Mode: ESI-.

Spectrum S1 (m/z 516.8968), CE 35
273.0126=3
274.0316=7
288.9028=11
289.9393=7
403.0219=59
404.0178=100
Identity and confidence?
Likely inorganic or metal-containing ion. This scan alone may not settle the call. Retention 9.4 min.

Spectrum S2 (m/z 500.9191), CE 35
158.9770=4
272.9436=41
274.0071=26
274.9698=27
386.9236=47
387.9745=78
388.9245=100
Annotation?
Likely inorganic or metal-containing ion. Retention 9.4 min.

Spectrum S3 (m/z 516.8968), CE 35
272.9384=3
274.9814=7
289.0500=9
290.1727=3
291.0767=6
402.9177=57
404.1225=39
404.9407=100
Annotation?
Likely inorganic or metal-containing ion. This scan alone may not settle the call. Retention 9.5 min.

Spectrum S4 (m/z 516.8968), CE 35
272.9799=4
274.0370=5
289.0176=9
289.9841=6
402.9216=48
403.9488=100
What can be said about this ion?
Likely inorganic or metal-containing ion. This scan alone may not settle the call. Retention 9.5 min.

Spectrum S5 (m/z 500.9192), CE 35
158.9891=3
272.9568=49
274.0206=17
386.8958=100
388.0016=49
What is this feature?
Likely inorganic or metal-containing ion. This scan alone may not settle the call. Retention 9.5 min.

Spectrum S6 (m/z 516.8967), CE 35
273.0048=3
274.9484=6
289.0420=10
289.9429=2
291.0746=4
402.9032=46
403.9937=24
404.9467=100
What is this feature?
Likely inorganic or metal-containing ion. Retention 9.5 min.

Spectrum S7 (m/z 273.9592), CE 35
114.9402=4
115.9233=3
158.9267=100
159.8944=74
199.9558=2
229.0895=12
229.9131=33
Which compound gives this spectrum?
Likely inorganic or metal-containing ion. Retention 9.5 min.

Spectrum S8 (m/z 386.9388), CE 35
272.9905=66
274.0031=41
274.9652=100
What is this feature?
Likely inorganic or metal-containing ion. This scan alone may not settle the call. Retention 9.4 min.

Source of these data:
Listed for the study as a whole: Petroselinum crispum, blank sample
MS platform: LTQ-FT (Thermo Fisher Scientific)
Run details: treatment: cultivation shelf grown, 34S labeled; tissue: shoot; organism: Petroselinum crispum; cultivar: Paramount
Dataset: LC-MS analysis of parsley
